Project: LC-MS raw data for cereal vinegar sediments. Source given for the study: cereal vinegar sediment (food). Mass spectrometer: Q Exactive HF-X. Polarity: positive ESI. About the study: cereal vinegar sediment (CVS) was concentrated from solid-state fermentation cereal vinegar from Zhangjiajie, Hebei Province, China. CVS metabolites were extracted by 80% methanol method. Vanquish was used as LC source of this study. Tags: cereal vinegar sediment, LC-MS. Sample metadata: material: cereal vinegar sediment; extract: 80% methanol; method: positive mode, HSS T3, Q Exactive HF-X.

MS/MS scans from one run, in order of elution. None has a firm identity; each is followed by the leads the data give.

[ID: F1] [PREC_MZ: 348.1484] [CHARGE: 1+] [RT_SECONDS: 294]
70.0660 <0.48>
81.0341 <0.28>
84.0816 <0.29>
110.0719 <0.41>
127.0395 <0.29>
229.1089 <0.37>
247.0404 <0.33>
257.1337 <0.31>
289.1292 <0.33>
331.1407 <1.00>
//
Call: Likely formula C14H22N2O8 ([M+H]+, ion C14H23N2O8+). Likely class: Diazines. The selected precursor is its M+1 isotope peak. (p = 0.91)

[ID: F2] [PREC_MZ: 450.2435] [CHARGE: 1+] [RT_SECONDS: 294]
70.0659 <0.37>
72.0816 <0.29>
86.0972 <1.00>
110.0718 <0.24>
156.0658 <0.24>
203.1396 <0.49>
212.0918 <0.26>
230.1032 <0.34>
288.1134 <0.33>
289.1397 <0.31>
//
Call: Fragments with one fitting formula: 110.0718 C5H8N3+, 86.0972 C5H12N+, 72.0816 C4H10N+, 70.0659 C4H8N+. Often a marker: 110.0718 (histidine immonium), 86.0972 (leucine or isoleucine immonium), 70.0659 (proline immonium); isomers are possible.

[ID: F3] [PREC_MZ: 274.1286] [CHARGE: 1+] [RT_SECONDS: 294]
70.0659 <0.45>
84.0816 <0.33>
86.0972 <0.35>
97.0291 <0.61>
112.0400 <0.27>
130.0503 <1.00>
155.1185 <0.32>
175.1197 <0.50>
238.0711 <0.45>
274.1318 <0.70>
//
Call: Fragments with one fitting formula: 155.1185 C8H15N2O+, 130.0503 C5H8NO3+, 112.0400 C5H6NO2+, 97.0291 C5H5O2+, 86.0972 C5H12N+, 84.0816 C5H10N+, 70.0659 C4H8N+. Often a marker: 86.0972 (leucine or isoleucine immonium), 84.0816 (lysine or pipecolate immonium), 70.0659 (proline immonium); isomers are possible.

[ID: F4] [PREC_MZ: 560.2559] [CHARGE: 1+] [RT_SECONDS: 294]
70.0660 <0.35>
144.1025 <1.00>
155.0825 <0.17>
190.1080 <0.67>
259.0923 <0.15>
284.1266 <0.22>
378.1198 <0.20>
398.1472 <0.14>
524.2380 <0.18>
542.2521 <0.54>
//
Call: Neutral losses: 2 H2O to 524.2380. Fragments with one fitting formula: 155.0825 C7H11N2O2+, 144.1025 C7H14NO2+, 70.0660 C4H8N+. Often a marker: 70.0660 (proline immonium); isomers are possible.

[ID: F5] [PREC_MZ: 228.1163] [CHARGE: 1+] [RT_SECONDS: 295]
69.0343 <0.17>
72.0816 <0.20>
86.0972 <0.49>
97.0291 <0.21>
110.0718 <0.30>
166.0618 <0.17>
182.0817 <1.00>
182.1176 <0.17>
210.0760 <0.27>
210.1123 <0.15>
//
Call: Fragments with one fitting formula: 110.0718 C5H8N3+, 86.0972 C5H12N+, 72.0816 C4H10N+, 69.0343 C4H5O+. Often a marker: 110.0718 (histidine immonium), 86.0972 (leucine or isoleucine immonium); isomers are possible.

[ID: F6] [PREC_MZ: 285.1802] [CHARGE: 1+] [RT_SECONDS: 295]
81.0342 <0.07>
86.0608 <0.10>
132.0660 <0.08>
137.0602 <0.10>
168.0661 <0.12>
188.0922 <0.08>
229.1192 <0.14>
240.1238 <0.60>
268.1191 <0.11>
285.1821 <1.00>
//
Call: Neutral losses: C2H7N to 240.1238, C4H8 to 229.1192. Fragments with one fitting formula: 168.0661 C8H10NO3+, 132.0660 C5H10NO3+, 86.0608 C4H8NO+, 81.0342 C5H5O+. Ranked ion formulas (unconfirmed): C14H25N2O4+ 0.23.

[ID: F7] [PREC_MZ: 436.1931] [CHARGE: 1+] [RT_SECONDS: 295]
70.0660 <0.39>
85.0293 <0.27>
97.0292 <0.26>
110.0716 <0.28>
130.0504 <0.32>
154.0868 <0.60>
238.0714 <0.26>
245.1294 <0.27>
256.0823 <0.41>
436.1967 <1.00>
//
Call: Fragments with one fitting formula: 154.0868 C8H12NO2+, 130.0504 C5H8NO3+, 110.0716 C5H8N3+, 97.0292 C5H5O2+, 85.0293 C4H5O2+, 70.0660 C4H8N+. Often a marker: 110.0716 (histidine immonium), 70.0660 (proline immonium); isomers are possible.

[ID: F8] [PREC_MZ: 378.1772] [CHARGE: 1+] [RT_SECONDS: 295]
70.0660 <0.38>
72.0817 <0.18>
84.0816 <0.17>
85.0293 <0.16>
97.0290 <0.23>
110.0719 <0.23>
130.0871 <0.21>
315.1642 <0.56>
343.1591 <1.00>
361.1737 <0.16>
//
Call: Tentative composition C16H28NO9+. This scan alone may not settle the call. (p = 0.64).
Peak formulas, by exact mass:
- 361.1737 C16H27NO8+•
- 130.0871 C6H12NO2+
- 97.0290 C5H5O2+
- 85.0293 C4H5O2+
- 84.0816 C5H10N+
- 72.0817 C4H10N+
- 70.0660 C4H8N+

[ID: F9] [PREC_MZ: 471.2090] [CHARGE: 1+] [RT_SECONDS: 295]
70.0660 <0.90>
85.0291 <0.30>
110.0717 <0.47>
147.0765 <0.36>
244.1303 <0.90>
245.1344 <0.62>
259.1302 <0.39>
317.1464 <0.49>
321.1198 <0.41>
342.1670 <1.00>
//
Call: Neutral losses: C5H7NO3 to 342.1670. Fragments with one fitting formula: 147.0765 C5H11N2O3+, 110.0717 C5H8N3+, 85.0291 C4H5O2+, 70.0660 C4H8N+. Often a marker: 110.0717 (histidine immonium), 70.0660 (proline immonium); isomers are possible. Ranked ion formulas (unconfirmed): C20H31N4O9+ 0.25.

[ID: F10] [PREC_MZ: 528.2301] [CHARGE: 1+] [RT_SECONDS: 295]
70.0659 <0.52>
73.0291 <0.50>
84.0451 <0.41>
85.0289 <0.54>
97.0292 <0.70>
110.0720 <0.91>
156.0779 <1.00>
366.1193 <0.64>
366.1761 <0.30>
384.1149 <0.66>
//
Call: Fragments with one fitting formula: 110.0720 C5H8N3+, 97.0292 C5H5O2+, 85.0289 C4H5O2+, 84.0451 C4H6NO+, 73.0291 C3H5O2+, 70.0659 C4H8N+. Often a marker: 110.0720 (histidine immonium), 84.0451 (glutamate or glutamine fragment), 70.0659 (proline immonium); isomers are possible.

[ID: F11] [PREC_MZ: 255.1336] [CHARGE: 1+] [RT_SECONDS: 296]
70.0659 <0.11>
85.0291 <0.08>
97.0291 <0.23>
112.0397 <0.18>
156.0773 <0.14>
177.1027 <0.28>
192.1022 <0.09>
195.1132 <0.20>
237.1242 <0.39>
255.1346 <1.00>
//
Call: Tentative composition C12H19N2O4+. This scan alone may not settle the call. (p = 0.81).
Peak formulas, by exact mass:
- 255.1346 precursor
- 237.1242 C12H17N2O3+ (loss of H2O)
- 195.1132 C10H15N2O2+ (loss of C2H4O2)
- 192.1022 C11H14NO2+ (loss of CH5NO2)
- 177.1027 C10H13N2O+ (loss of C2H6O3)
- 112.0397 C5H6NO2+ (loss of C7H13NO2)
- 97.0291 C5H5O2+ (loss of C7H14N2O2)
- 85.0291 C4H5O2+ (loss of C8H14N2O2)
- 70.0659 C4H8N+ (loss of C8H11NO4)

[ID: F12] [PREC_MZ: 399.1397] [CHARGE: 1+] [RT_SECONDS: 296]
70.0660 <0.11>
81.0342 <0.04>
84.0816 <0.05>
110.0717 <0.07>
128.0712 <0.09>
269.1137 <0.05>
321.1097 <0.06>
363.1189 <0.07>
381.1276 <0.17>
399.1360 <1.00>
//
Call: Fragments with one fitting formula: 128.0712 C6H10NO2+, 110.0717 C5H8N3+, 84.0816 C5H10N+, 81.0342 C5H5O+, 70.0660 C4H8N+. Often a marker: 110.0717 (histidine immonium), 84.0816 (lysine or pipecolate immonium), 70.0660 (proline immonium); isomers are possible.

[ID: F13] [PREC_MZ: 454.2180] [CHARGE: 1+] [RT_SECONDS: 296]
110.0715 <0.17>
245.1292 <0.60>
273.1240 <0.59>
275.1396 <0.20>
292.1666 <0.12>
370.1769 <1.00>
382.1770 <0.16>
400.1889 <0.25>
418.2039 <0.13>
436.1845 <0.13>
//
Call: Neutral losses: 3 H2O to 400.1889, C6H10O5 to 292.1666. Fragments with one fitting formula: 110.0715 C5H8N3+. Often a marker: 110.0715 (histidine immonium); isomers are possible. Ranked ion formulas (unconfirmed): C21H32N3O8+ 0.36.

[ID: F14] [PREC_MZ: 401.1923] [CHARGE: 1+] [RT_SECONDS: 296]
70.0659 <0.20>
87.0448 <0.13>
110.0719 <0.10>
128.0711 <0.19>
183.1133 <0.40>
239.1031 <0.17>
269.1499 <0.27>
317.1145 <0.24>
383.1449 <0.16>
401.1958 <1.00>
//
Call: Fragments with one fitting formula: 128.0711 C6H10NO2+, 110.0719 C5H8N3+, 87.0448 C4H7O2+, 70.0659 C4H8N+. Often a marker: 110.0719 (histidine immonium), 70.0659 (proline immonium); isomers are possible. Ranked ion formulas (unconfirmed): C18H29N2O8+ 0.10.

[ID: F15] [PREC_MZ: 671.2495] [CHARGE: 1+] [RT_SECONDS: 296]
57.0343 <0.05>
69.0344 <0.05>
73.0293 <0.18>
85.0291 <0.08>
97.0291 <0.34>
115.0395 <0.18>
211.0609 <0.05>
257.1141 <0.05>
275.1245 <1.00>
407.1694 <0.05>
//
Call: Fragments with one fitting formula: 115.0395 C5H7O3+, 97.0291 C5H5O2+, 85.0291 C4H5O2+, 73.0293 C3H5O2+, 57.0343 C3H5O+. Ranked ion formulas (unconfirmed): C26H43N2O18+ 0.27.

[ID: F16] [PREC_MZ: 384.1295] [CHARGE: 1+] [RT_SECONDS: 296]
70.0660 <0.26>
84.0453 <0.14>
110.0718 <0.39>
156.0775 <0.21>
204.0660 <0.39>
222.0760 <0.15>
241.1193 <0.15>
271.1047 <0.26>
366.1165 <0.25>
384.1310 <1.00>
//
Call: Neutral losses: C6H12O6 to 204.0660. Fragments with one fitting formula: 156.0775 C6H10N3O2+, 110.0718 C5H8N3+, 84.0453 C4H6NO+, 70.0660 C4H8N+. Often a marker: 110.0718 (histidine immonium), 84.0453 (glutamate or glutamine fragment), 70.0660 (proline immonium); isomers are possible.

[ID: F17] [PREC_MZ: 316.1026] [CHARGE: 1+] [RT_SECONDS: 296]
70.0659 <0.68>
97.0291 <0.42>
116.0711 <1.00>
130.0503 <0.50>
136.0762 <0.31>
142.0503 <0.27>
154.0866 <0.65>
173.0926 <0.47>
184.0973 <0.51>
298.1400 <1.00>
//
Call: Fragments with one fitting formula: 173.0926 C7H13N2O3+, 154.0866 C8H12NO2+, 142.0503 C6H8NO3+, 136.0762 C8H10NO+, 130.0503 C5H8NO3+, 116.0711 C5H10NO2+, 97.0291 C5H5O2+, 70.0659 C4H8N+. Often a marker: 136.0762 (tyrosine immonium), 70.0659 (proline immonium); isomers are possible.

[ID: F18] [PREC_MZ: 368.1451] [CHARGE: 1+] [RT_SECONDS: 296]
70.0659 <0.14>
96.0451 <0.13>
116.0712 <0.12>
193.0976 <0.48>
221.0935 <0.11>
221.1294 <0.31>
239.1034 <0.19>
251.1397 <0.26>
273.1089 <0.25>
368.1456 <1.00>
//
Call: Tentative composition C16H22N3O7+. (p = 0.52).
Peak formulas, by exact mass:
- 368.1456 precursor
- 273.1089 C11H17N2O6+ (loss of C5H5NO)
- 251.1397 C13H19N2O3+ (loss of C3H3NO4)
- 239.1034 C11H15N2O4+ (loss of C5H7NO3)
- 221.1294 C12H17N2O2+ (loss of C4H5NO5)
- 221.0935 C11H13N2O3+ (loss of C5H9NO4)
- 193.0976 C10H13N2O2+ (loss of C6H9NO5)
- 116.0712 C5H10NO2+
- 96.0451 C5H6NO+
- 70.0659 C4H8N+

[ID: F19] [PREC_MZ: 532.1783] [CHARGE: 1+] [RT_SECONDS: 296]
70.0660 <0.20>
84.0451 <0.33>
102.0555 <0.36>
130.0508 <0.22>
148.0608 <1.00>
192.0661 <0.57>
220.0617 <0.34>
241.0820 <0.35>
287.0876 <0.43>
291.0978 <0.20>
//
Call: Fragments with one fitting formula: 130.0508 C5H8NO3+, 102.0555 C4H8NO2+, 84.0451 C4H6NO+, 70.0660 C4H8N+. Often a marker: 84.0451 (glutamate or glutamine fragment), 70.0660 (proline immonium); isomers are possible.

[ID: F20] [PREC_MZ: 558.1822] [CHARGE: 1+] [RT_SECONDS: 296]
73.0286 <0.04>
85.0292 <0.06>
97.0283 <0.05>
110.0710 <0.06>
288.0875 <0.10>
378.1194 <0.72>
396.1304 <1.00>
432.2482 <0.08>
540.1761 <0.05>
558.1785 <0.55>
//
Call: Neutral losses: C6H10O5 to 396.1304, C6H12O6 to 378.1194. Fragments with one fitting formula: 85.0292 C4H5O2+.

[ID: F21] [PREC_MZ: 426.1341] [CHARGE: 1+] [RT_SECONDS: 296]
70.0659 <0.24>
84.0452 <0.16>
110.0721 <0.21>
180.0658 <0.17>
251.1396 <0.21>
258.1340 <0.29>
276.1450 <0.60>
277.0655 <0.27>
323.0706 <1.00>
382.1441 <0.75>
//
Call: Fragments with one fitting formula: 84.0452 C4H6NO+, 70.0659 C4H8N+. Often a marker: 84.0452 (glutamate or glutamine fragment), 70.0659 (proline immonium); isomers are possible. Ranked ion formulas (unconfirmed): C18H24N3O7S+ 0.12.

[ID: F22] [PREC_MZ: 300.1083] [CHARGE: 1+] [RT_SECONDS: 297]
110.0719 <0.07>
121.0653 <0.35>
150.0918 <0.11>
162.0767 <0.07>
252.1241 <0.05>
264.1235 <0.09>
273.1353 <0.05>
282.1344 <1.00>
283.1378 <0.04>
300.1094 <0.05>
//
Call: Tentative composition C13H18NO7+. This ion alone may not settle the call. Much of the strong signal is not assigned to this ion.

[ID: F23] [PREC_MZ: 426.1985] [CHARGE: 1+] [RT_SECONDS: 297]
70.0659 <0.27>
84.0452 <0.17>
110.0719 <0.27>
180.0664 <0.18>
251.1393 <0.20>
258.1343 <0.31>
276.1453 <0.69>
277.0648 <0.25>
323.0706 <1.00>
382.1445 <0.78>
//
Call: Tentative composition C18H28N5O7+. (p = 0.56).
Peak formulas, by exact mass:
- 276.1453 C12H22NO6+ (loss of C6H6N4O)
- 258.1343 C12H20NO5+ (loss of C6H8N4O2)
- 251.1393 C13H19N2O3+ (loss of C5H9N3O4)
- 180.0664 C9H10NO3+
- 110.0719 C5H8N3+
- 84.0452 C4H6NO+
- 70.0659 C4H8N+

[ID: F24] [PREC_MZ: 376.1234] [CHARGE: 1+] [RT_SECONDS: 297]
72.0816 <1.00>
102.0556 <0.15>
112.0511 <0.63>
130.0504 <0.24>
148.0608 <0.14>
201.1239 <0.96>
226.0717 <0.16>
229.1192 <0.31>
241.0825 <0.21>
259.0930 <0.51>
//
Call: Fragments with one fitting formula: 130.0504 C5H8NO3+, 112.0511 C4H6N3O+, 102.0556 C4H8NO2+, 72.0816 C4H10N+.

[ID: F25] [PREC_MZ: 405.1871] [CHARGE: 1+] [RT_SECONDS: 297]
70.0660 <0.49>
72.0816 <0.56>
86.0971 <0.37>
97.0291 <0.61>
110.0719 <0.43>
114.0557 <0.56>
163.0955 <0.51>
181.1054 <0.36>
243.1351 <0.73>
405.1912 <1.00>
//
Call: Neutral losses: C6H10O5 to 243.1351. Fragments with one fitting formula: 114.0557 C5H8NO2+, 110.0719 C5H8N3+, 97.0291 C5H5O2+, 86.0971 C5H12N+, 72.0816 C4H10N+, 70.0660 C4H8N+. Often a marker: 110.0719 (histidine immonium), 86.0971 (leucine or isoleucine immonium), 70.0660 (proline immonium); isomers are possible.

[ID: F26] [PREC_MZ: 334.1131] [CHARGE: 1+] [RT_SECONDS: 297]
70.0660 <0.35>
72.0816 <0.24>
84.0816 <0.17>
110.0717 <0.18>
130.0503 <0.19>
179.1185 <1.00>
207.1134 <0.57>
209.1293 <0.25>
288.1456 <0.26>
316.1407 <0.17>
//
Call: Fragments with one fitting formula: 130.0503 C5H8NO3+, 110.0717 C5H8N3+, 84.0816 C5H10N+, 72.0816 C4H10N+, 70.0660 C4H8N+. Often a marker: 110.0717 (histidine immonium), 84.0816 (lysine or pipecolate immonium), 70.0660 (proline immonium); isomers are possible.

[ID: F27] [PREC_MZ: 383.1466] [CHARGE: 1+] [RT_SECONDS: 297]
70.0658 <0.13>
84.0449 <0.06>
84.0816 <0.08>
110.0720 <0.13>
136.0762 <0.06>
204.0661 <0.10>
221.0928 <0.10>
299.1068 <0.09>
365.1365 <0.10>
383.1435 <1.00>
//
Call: Fragments with one fitting formula: 136.0762 C8H10NO+, 110.0720 C5H8N3+, 84.0816 C5H10N+, 84.0449 C4H6NO+, 70.0658 C4H8N+. Often a marker: 136.0762 (tyrosine immonium), 110.0720 (histidine immonium), 84.0816 (lysine or pipecolate immonium); isomers are possible. Ranked ion formulas (unconfirmed): C18H19N6O4+ 0.15.

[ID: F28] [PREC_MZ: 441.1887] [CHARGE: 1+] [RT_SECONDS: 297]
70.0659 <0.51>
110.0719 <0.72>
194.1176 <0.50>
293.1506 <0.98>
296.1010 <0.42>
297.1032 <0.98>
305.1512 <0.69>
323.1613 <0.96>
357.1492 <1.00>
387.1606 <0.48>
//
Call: Fragments with one fitting formula: 110.0719 C5H8N3+, 70.0659 C4H8N+. Often a marker: 110.0719 (histidine immonium), 70.0659 (proline immonium); isomers are possible.

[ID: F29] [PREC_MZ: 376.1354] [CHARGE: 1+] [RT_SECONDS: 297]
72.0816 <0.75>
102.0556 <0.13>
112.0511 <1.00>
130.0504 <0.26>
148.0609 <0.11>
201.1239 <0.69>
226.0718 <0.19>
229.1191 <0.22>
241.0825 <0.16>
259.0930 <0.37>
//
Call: Fragments with one fitting formula: 130.0504 C5H8NO3+, 112.0511 C4H6N3O+, 102.0556 C4H8NO2+, 72.0816 C4H10N+. Ranked ion formulas (unconfirmed): C14H22N3O9+ 0.45.

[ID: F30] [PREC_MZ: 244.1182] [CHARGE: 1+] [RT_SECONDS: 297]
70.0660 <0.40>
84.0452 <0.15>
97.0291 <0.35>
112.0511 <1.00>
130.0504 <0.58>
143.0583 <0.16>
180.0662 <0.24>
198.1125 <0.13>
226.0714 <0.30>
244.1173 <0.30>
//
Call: Likely formula C11H17NO5 ([M+H]+, ion C11H18NO5+). Likely class: Carboxylic acids and derivatives. (p = 0.95).
Peak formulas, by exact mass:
- 244.1173 precursor
- 198.1125 C10H16NO3+ (loss of CH2O2)
- 180.0662 C9H10NO3+ (loss of C2H8O2)
- 130.0504 C5H8NO3+ (loss of C6H10O2)
- 97.0291 C5H5O2+ (loss of C6H13NO3)
- 84.0452 C4H6NO+ (loss of C7H12O4)
- 70.0660 C4H8N+ (loss of C7H10O5)

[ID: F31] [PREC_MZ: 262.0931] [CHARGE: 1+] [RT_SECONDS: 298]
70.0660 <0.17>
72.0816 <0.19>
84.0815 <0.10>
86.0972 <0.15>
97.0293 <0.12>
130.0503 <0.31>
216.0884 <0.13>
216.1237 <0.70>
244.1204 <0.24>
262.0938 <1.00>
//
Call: Tentative composition C10H16NO7+. (p = 0.67).
Peak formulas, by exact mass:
- 262.0938 precursor
- 216.0884 C9H14NO5+ (loss of CH2O2)
- 130.0503 C5H8NO3+ (loss of C5H8O4)
- 97.0293 C5H5O2+ (loss of C5H11NO5)
- 86.0972 C5H12N+ (loss of C5H4O7)
- 84.0815 C5H10N+ (loss of C5H6O7)
- 72.0816 C4H10N+ (loss of C6H6O7)
- 70.0660 C4H8N+ (loss of C6H8O7)

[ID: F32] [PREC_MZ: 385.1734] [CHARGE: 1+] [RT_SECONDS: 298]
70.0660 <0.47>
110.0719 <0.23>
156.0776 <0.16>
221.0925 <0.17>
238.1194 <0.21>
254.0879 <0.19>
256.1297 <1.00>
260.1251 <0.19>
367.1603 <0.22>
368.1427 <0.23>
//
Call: Fragments with one fitting formula: 156.0776 C6H10N3O2+, 110.0719 C5H8N3+, 70.0660 C4H8N+. Often a marker: 110.0719 (histidine immonium), 70.0660 (proline immonium); isomers are possible.

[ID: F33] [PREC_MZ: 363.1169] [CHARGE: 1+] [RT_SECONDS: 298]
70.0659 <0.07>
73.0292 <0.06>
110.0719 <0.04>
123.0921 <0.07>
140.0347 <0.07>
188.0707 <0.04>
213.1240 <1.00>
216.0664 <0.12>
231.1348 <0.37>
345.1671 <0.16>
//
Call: Fragments with one fitting formula: 140.0347 C6H6NO3+, 123.0921 C7H11N2+, 73.0292 C3H5O2+, 70.0659 C4H8N+.

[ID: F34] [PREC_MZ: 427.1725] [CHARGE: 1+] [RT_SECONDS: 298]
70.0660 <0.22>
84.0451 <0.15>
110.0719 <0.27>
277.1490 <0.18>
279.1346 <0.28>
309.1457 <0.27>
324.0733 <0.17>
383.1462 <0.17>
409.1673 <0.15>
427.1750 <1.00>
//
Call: Fragments with one fitting formula: 110.0719 C5H8N3+, 84.0451 C4H6NO+, 70.0660 C4H8N+. Often a marker: 110.0719 (histidine immonium), 84.0451 (glutamate or glutamine fragment), 70.0660 (proline immonium); isomers are possible.
